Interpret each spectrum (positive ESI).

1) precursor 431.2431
431.2446 <15> C25H35O6+ (precursor)
256.2138 <21>
255.2112 <100> C19H27+
173.1316 <20> C13H17+
161.1323 <31> C12H17+
159.1166 <23> C12H15+
148.1207 <7>
147.1166 <33> C11H15+
145.1004 <14> C11H13+
133.1003 <14> C10H13+
What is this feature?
Likely Androsterone glucuronide, CC12CCC3C(CCC4CC(OC5OC(C(=O)O)C(O)C(O)C5O)CCC43C)C1CCC2=O or a close isomer (C25H38O8, [M+H-2H2O]+). Likely class: Steroids and steroid derivatives. Estimated probability 0.82. Eluted at 4.8 min.
Structure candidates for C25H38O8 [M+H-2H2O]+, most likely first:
Androsterone glucuronide, CC12CCC3C(CCC4CC(OC5OC(C(=O)O)C(O)C(O)C5O)CCC43C)C1CCC2=O 0.82
5alpha-dihydrotestosterone 17-O-(beta-glucuronate), CC12CCC(=O)CC1CCC1C2CCC2(C)C(OC3OC(C(=O)O)C(O)C(O)C3O)CCC12 0.06
other 0.12

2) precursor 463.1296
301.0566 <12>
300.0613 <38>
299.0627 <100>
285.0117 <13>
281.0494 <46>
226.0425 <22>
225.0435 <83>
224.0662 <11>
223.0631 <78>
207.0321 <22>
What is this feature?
No formula scored well. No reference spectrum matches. Eluted at 7.6 min.

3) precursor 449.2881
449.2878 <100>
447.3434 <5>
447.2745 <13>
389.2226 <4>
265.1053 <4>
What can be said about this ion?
Best ion formula, uncertain: C24H42NaO6+. Another ion of the same compound would help confirm this. Eluted at 10.1 min.

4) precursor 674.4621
528.3035 <12>
527.2991 <31>
489.2447 <12> C27H37O8+
471.2338 <31>
433.1862 <29> C23H29O8+
415.1739 <37>
324.1876 <14>
323.1837 <100> C18H27O5+
267.1220 <73> C14H19O5+
219.1725 <13> C15H23O+ (piece *Cc1cc(C(C)(C)C)c(O)c(C(C)(C)C)c1)
Which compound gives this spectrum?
Likely CC(C)(C)c1cc(CCC(=O)OCC(CO)(CO)COC(=O)CCc2cc(C(C)(C)C)c(O)c(C(C)(C)C)c2)cc(C(C)(C)C)c1O (C39H60O8, [M+NH4]+). Likely class: Benzene and substituted derivatives. Estimated probability 0.74. Eluted at 8.0 min.
Structure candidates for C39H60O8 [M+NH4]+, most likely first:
CC(C)(C)c1cc(CCC(=O)OCC(CO)(CO)COC(=O)CCc2cc(C(C)(C)C)c(O)c(C(C)(C)C)c2)cc(C(C)(C)C)c1O 0.74
other 0.26

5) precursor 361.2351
361.2345 <10> C20H34NaO4+ (precursor)
164.0784 <13>
163.0750 <100> C10H11O2+
106.0365 <9>
105.0333 <99> C7H5O+
What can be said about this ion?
Best ion formula, uncertain: C20H34NaO4+. Estimated probability 0.73. Eluted at 6.7 min.

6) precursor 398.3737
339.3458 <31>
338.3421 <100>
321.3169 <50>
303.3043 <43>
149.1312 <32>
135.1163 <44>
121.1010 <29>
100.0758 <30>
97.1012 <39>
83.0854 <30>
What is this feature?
Fragments with one fitting formula: 135.1163 C10H15+, 121.1010 C9H13+, 97.1012 C7H13+, 83.0854 C6H11+. No formula scored well. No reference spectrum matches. Eluted at 9.1 min.

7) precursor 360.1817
165.0811 <2>
164.0794 <12>
163.0752 <100> C10H11O2+
106.0364 <12>
105.0333 <97> C7H5O+
Identity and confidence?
[M+NH4]+ of C20H22O5; best candidate, uncertain: Di(propylene glycol) dibenzoate, CC(COCC(C)OC(=O)c1ccccc1)OC(=O)c1ccccc1. Likely class: Benzene and substituted derivatives. Estimated probability 0.63. Eluted at 6.7 min.
Structure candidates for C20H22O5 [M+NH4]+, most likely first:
Di(propylene glycol) dibenzoate, CC(COCC(C)OC(=O)c1ccccc1)OC(=O)c1ccccc1 0.63
2-(2-benzoyloxypropoxy)propyl benzoate, CC(COC(=O)c1ccccc1)OCC(C)OC(=O)c1ccccc1 0.14
2-(1-benzoyloxypropan-2-yloxy)propyl benzoate, CC(COC(=O)c1ccccc1)OC(C)COC(=O)c1ccccc1 0.06
3-(3-benzoyloxypropoxy)propyl benzoate, O=C(OCCCOCCCOC(=O)c1ccccc1)c1ccccc1 0.04
other 0.13

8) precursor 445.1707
367.1374 <4>
252.1316 <5>
251.1279 <22> C14H19O4+
233.1911 <2>
210.1203 <15>
209.1173 <100> C12H17O3+
159.1157 <2>
153.0528 <3>
151.1116 <3>
93.0695 <3>
Best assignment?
Ion C20H29O11+, likely [M+H]+ of C20H28O11; structure open. Estimated probability 0.87. Eluted at 4.7 min.
Structure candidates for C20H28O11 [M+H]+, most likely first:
CCCCCc1oc(CCC(=O)OC2OC(C(=O)O)C(O)C(O)C2O)c(C(=O)O)c1C (in silico) 0.11
other 0.89

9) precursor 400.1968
398.3411 <46>
162.1352 <16>
161.1326 <100> C12H17+
159.0286 <5> C6H7O5+
141.0170 <6> C6H5O4+
133.0999 <5> C10H13+
119.0852 <4> C9H11+
113.0232 <5> C5H5O3+
105.0692 <8> C8H9+
85.0271 <5> C4H5O2+
Best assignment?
Likely CC(C)Cc1ccc(C(C)C(=O)OC2OC(C(=O)O)C(O)C(O)C2O)cc1 or a close isomer (C19H26O8, [M+NH4]+). Likely class: Organooxygen compounds. Estimated probability 0.71. Eluted at 4.8 min.
Structure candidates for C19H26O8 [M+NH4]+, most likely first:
CC(C)Cc1ccc(C(C)C(=O)OC2OC(C(=O)O)C(O)C(O)C2O)cc1 0.71
other 0.29

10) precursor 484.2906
274.2240 <9>
273.2213 <40> C19H29O+
256.2141 <23>
255.2106 <100> C19H27+
215.1793 <16> C16H23+
199.1486 <8> C15H19+
173.1328 <8> C13H17+
147.1159 <7> C11H15+
145.1003 <9> C11H13+
141.0179 <19> C6H5O4+
Identity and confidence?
Likely Androsterone glucuronide, CC12CCC3C(CCC4CC(OC5OC(C(=O)O)C(O)C(O)C5O)CCC43C)C1CCC2=O or a close isomer (C25H38O8, [M+NH4]+). Likely class: Steroids and steroid derivatives. Estimated probability 0.75. Eluted at 4.8 min.
Structure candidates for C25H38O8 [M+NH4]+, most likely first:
Androsterone glucuronide, CC12CCC3C(CCC4CC(OC5OC(C(=O)O)C(O)C(O)C5O)CCC43C)C1CCC2=O 0.75
5alpha-dihydrotestosterone 17-O-(beta-glucuronate), CC12CCC(=O)CC1CCC1C2CCC2(C)C(OC3OC(C(=O)O)C(O)C(O)C3O)CCC12 0.05
other 0.20

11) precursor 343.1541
164.0792 <12>
163.0749 <65> C10H11O2+
106.0365 <5>
105.0332 <100> C7H5O+
Best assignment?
[M+H]+ of C20H22O5; best candidate, uncertain: Di(propylene glycol) dibenzoate, CC(COCC(C)OC(=O)c1ccccc1)OC(=O)c1ccccc1. Estimated probability 0.61. Eluted at 6.6 min.
Structure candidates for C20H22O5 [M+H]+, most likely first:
Di(propylene glycol) dibenzoate, CC(COCC(C)OC(=O)c1ccccc1)OC(=O)c1ccccc1 0.61
2-(2-benzoyloxypropoxy)propyl benzoate, CC(COC(=O)c1ccccc1)OCC(C)OC(=O)c1ccccc1 0.15
3-(3-benzoyloxypropoxy)propyl benzoate, O=C(OCCCOCCCOC(=O)c1ccccc1)c1ccccc1 0.11
2-(1-benzoyloxypropan-2-yloxy)propyl benzoate, CC(COC(=O)c1ccccc1)OC(C)COC(=O)c1ccccc1 0.06
other 0.07

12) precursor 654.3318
639.3184 <6>
638.3148 <23> C33H52O8P2+•
637.3065 <93> C33H51O8P2+
583.2444 <7>
582.2475 <38>
581.2413 <100> C29H43O8P2+
525.1802 <31> C25H35O8P2+
393.0877 <28>
337.0249 <14>
147.1160 <7> C11H15+
Which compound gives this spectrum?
Best ion formula, uncertain: C33H54NO8P2+. The call may need more than this one scan. Estimated probability 0.67. Eluted at 8.1 min.

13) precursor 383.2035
383.2028 <100> C18H32NaO7+ (precursor)
327.1396 <15> C14H24NaO7+
281.1397 <6> C15H21O5+
267.1205 <12> C12H20NaO5+
223.0919 <5>
207.0586 <5>
Which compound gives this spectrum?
[M+Na]+ of C18H32O7; best candidate, uncertain: Tributyl citrate, CCCCOC(=O)CC(O)(CC(=O)OCCCC)C(=O)OCCCC. Likely class: Carboxylic acids and derivatives. Estimated probability 0.67. Eluted at 6.8 min.
Structure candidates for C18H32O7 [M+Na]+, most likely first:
Tributyl citrate, CCCCOC(=O)CC(O)(CC(=O)OCCCC)C(=O)OCCCC 0.67
tris(2-methylpropyl) 2-hydroxypropane-1,2,3-tricarboxylate, CC(C)COC(=O)CC(O)(CC(=O)OCC(C)C)C(=O)OCC(C)C 0.18
other 0.15

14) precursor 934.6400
749.4262 <24> C44H61O10+
731.4164 <22>
693.3613 <32> C40H53O10+
637.2998 <39> C36H45O10+
581.2384 <53> C32H37O10+
528.3052 <31>
527.3000 <100> C31H43O7+
471.2376 <75> C27H35O7+
416.1769 <21>
415.1747 <71> C23H27O7+
Which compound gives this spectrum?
[M+NH4]+ of C56H84O10; best candidate, uncertain: CC(C)(C)c1cc(CCC(=O)OCC(CO)(COC(=O)CCc2cc(C(C)(C)C)c(O)c(C(C)(C)C)c2)COC(=O)CCc2cc(C(C)(C)C)c(O)c(C(C)(C)C)c2)cc(C(C)(C)C)c1O. A better scan would help confirm this. Estimated probability 0.64. Eluted at 9.4 min.
Structure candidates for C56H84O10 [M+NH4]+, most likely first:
CC(C)(C)c1cc(CCC(=O)OCC(CO)(COC(=O)CCc2cc(C(C)(C)C)c(O)c(C(C)(C)C)c2)COC(=O)CCc2cc(C(C)(C)C)c(O)c(C(C)(C)C)c2)cc(C(C)(C)C)c1O 0.64
other 0.36

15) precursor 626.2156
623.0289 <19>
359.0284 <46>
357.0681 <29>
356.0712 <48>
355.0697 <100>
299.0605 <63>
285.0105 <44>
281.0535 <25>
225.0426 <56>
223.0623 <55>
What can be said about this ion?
No formula scored well. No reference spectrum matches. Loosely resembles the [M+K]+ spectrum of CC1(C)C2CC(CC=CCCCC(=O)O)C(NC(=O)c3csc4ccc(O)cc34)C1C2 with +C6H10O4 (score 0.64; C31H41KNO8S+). Eluted at 10.0 min.

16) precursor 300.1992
163.1481 <100> C12H19+
161.1334 <26>
135.0800 <23> C9H11O+
121.1002 <60> C9H13+
107.0854 <69> C8H11+
95.0854 <22> C7H11+
93.0701 <98> C7H9+
91.0539 <24> C7H7+
81.0695 <21> C6H9+
79.0542 <40> C6H7+
Identity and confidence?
Best ion formula, uncertain: C16H30NO2S+. Estimated probability 0.65. Eluted at 5.1 min.

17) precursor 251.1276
210.1204 <13>
209.1171 <100> C12H17O3+
154.0575 <6>
153.0546 <50> C8H9O3+
140.0412 <5>
139.0376 <35> C7H7O3+
135.0426 <36>
121.0275 <5> C7H5O2+
111.0454 <4>
91.0574 <4>
Annotation?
Ion C14H19O4+, likely [M+H]+ of C14H18O4; structure open. Estimated probability 0.79. Eluted at 5.4 min.

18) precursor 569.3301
358.2821 <25>
357.2778 <100> C24H37O2+
339.2698 <12> C24H35O+
321.2569 <5>
275.2025 <5>
243.2106 <5> C18H27+
221.1542 <7> C14H21O2+
215.1787 <6> C16H23+
175.1474 <4> C13H19+
163.1504 <5>
Identity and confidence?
Likely CC(CCC(=O)O)C1CCC2C3C(O)CC4CC(OC5OC(C(=O)O)C(O)C(O)C5O)CCC4(C)C3CCC12C or a close isomer (C30H48O10, [M+H]+). Likely class: Steroids and steroid derivatives. Estimated probability 0.83. Eluted at 5.2 min.

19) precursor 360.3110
358.2662 <9>
227.2199 <19>
226.2169 <100> C14H28NO+
164.0782 <6>
163.0746 <48>
106.0374 <6>
105.0337 <45> C7H5O+
What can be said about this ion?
Best ion formula, uncertain: C20H42NO4+. Estimated probability 0.60. Eluted at 6.5 min.
Structure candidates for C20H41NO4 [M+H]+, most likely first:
N-[2-[2-(2-hydroxypropoxy)propoxy]ethyl]dodecanamide, CCCCCCCCCCCC(=O)NCCOCC(C)OCC(C)O 0.12
other 0.88

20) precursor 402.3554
402.3567 <5> C23H48NO4+ (precursor)
293.1294 <3>
284.2661 <22>
283.2623 <100> C18H35O2+
271.1544 <4>
121.0636 <5> C8H9O+
Best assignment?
Tentatively 2-hexadecanoyloxyethyl-bis(2-hydroxyethyl)-methylazanium, CCCCCCCCCCCCCCCC(=O)OCC[N+](C)(CCO)CCO or a related isomer (C23H48NO4, [M]+). A better scan would help confirm this. Estimated probability 0.60. Eluted at 6.8 min.
Structure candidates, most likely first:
2-hexadecanoyloxyethyl-bis(2-hydroxyethyl)-methylazanium, CCCCCCCCCCCCCCCC(=O)OCC[N+](C)(CCO)CCO as [M]+ 0.60
2-[2-[2-(methylamino)ethoxy]ethoxy]ethyl hexadecanoate, CCCCCCCCCCCCCCCC(=O)OCCOCCOCCNC as [M+H]+ 0.03
other 0.37

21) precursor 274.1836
169.1043 <100> C10H17S+
161.1326 <48> C12H17+
137.1326 <30> C10H17+
135.1161 <41> C10H15+
133.1004 <23> C10H13+
119.0852 <40> C9H11+
105.0692 <26> C8H9+
95.0852 <96> C7H11+
93.0700 <22> C7H9+
81.0701 <66> C6H9+
Best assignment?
Best ion formula, uncertain: C14H28NO2S+. Estimated probability 0.76. Eluted at 4.7 min.

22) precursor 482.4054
284.1819 <5>
283.1756 <42> C12H27O7+
239.1504 <13>
195.1205 <10>
178.1196 <4>
177.1128 <22>
134.0895 <8>
133.0854 <100>
90.0633 <7>
89.0596 <84>
Which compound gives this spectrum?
Ion C25H56NO7+, likely [M+NH4]+ of C25H52O7; structure open. Estimated probability 0.88. Eluted at 7.5 min.
Structure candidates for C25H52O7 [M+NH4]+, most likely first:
CCCCCCCCCCCCCOCCOCCOCCOCCOCCOCCO 0.27
CCCCCCCCCCCC(C)OCCOCCOCCOCCOCCOCCO (in silico) 0.08
other 0.65

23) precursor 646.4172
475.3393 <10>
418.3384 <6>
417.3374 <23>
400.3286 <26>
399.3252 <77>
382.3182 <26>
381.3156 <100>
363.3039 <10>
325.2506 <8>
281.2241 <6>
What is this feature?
Ion C33H60NO11+, likely [M+NH4]+ of C33H56O11; structure open. Eluted at 4.9 min.

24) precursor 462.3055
269.2681 <18>
268.2634 <100> C17H34NO+
227.2559 <11>
226.2529 <43> C15H32N+
212.2020 <2>
198.1845 <3>
142.1611 <3>
133.1016 <3>
107.0854 <3>
97.1003 <4> C7H13+
Best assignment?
Best ion formula, uncertain: C23H44NO8+. The call may need more than this one scan. Estimated probability 0.57. Eluted at 4.9 min.

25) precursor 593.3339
468.2493 <9>
344.1715 <6>
343.1638 <11> C19H23N2O4+
304.1729 <9>
303.1711 <44> C17H23N2O3+
181.1053 <14>
180.1015 <100> C10H14NO2+
124.0749 <6> C7H10NO+
Which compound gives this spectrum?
[M+H]+ of C33H44N4O6; best candidate, uncertain: Urobilinogen, CCC1=C(C)C(Cc2[nH]c(Cc3[nH]c(CC4NC(=O)C(C)=C4CC)c(C)c3CCC(=O)O)c(CCC(=O)O)c2C)NC1=O. Likely class: Tetrapyrroles and derivatives. Estimated probability 0.65. Eluted at 5.3 min.
Structure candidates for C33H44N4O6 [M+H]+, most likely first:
Urobilinogen, CCC1=C(C)C(Cc2[nH]c(Cc3[nH]c(CC4NC(=O)C(C)=C4CC)c(C)c3CCC(=O)O)c(CCC(=O)O)c2C)NC1=O 0.65
CCC1=C(C)C(Cc2[nH]c(Cc3[nH]c(CC4NC(=O)C(CC)=C4C)c(C)c3CCC(=O)O)c(CCC(=O)O)c2C)NC1=O 0.06
other 0.29

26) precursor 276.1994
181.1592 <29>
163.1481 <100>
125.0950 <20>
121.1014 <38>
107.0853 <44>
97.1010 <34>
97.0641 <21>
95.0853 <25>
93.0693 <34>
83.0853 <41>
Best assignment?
Formula candidates: C14H30NO2S+ (score 0.84, explains 89%). Top candidate: [M+H]+ of C14H29NO2S. Under C14H30NO2S+: assigned ions: 181.1592 C12H21O+, 163.1481 C12H19+, 125.0950 C8H13O+, 121.1014 C9H13+, 107.0853 C8H11+, 97.1010 C7H13+, 97.0641 C6H9O+, 95.0853 C7H11+, 93.0693 C7H9+, 83.0853 C6H11+. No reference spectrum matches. Eluted at 5.0 min.

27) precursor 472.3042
472.3033 <100> C26H43NNaO5+ (precursor)
456.2984 <3>
455.2960 <18>
454.2929 <49> C26H41NNaO4+
436.2831 <1>
161.1308 <1>
Identity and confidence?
Likely Glycoursodeoxycholic acid, CC(CCC(=O)NCC(=O)O)C1CCC2C3C(O)CC4CC(O)CCC4(C)C3CCC12C or a close isomer (C26H43NO5, [M+Na]+). Likely class: Steroids and steroid derivatives. Estimated probability 0.80. Eluted at 5.0 min.
Structure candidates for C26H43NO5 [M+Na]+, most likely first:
Glycoursodeoxycholic acid, CC(CCC(=O)NCC(=O)O)C1CCC2C3C(O)CC4CC(O)CCC4(C)C3CCC12C 0.22
Glycohyodeoxycholic acid, CC(CCC(=O)NCC(=O)O)C1CCC2C3CC(O)C4CC(O)CCC4(C)C3CCC12C 0.07
glycodeoxycholic acid, CC(CCC(=O)NCC(=O)O)C1CCC2C3CCC4CC(O)CCC4(C)C3CC(O)C12C 0.06
other 0.65

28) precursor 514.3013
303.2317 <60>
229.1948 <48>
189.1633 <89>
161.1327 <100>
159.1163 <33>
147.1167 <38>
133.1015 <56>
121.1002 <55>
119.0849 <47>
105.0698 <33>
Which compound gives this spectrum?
Formula candidates: C26H44NO9+ (score 0.55, explains 96%). Under C26H44NO9+: main product ions: 303.2317 C20H31O2+, 229.1948 C17H25+, 189.1633 C14H21+, 161.1327 C12H17+, 159.1163 C12H15+, 147.1167 C11H15+, 133.1015 C10H13+, 121.1002 C9H13+, 119.0849 C9H11+, 105.0698 C8H9+. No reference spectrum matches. Eluted at 5.2 min.

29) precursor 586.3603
584.2604 <11>
583.2584 <18>
358.2819 <18>
357.2782 <100> C24H37O2+
339.2662 <9>
298.1269 <9> C14H20NO6+
297.1252 <11> C22H17O+
261.1869 <9>
247.1683 <8> C16H23O2+
141.0184 <8> C6H5O4+
Annotation?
Likely CC(CCC(=O)O)C1CCC2C3C(O)CC4CC(OC5OC(C(=O)O)C(O)C(O)C5O)CCC4(C)C3CCC12C or a close isomer (C30H48O10, [M+NH4]+). Estimated probability 0.72. Eluted at 5.2 min.
Structure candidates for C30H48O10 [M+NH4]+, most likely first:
CC(CCC(=O)O)C1CCC2C3C(O)CC4CC(OC5OC(C(=O)O)C(O)C(O)C5O)CCC4(C)C3CCC12C 0.11
chenodeoxycholoyl-24-O-(beta-glucuronate), CC(CCC(=O)OC1OC(C(=O)O)C(O)C(O)C1O)C1CCC2C3C(O)CC4CC(O)CCC4(C)C3CCC12C 0.11
deoxycholic acid 3-glucuronide, CC(CCC(=O)O)C1CCC2C3CCC4CC(OC5OC(C(=O)O)C(O)C(O)C5O)CCC4(C)C3CC(O)C12C 0.05
hyodeoxycholate 6-O-(beta-glucuronate), CC(CCC(=O)O)C1CCC2C3CC(OC4OC(C(=O)O)C(O)C(O)C4O)C4CC(O)CCC4(C)C3CCC12C 0.04
other 0.69

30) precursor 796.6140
796.6235 <8>
255.2330 <19> C16H31O2+
251.1268 <8> C14H19O4+
228.2033 <21>
227.2010 <100> C14H27O2+
199.1684 <20> C12H23O2+
197.0734 <7>
195.0994 <6>
123.0413 <7>
109.1011 <6> C8H13+
Which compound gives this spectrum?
Tentatively CCCCCCCCCCCC(=O)OCCOCCOCCOCCOCCOCCOCCOCCOCCOC(=O)CCCCCCCCCCC or a related isomer (C42H82O12, [M+NH4]+). Estimated probability 0.56. Eluted at 9.7 min.
Structure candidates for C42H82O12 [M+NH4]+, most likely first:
CCCCCCCCCCCC(=O)OCCOCCOCCOCCOCCOCCOCCOCCOCCOC(=O)CCCCCCCCCCC 0.56
CCCCCCCCCCCCCC(=O)OCCOCCOCCOCCOCCOCCOCCOCCOCCOC(=O)CCCCCCCCC (in silico) 0.03
other 0.41

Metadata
Organism: Homo sapiens
Mass spectrometer: maXis
Treatment: storage in freezer for 3 months
Material: urine
Project: Urine Storage Study 5.16.22
Repository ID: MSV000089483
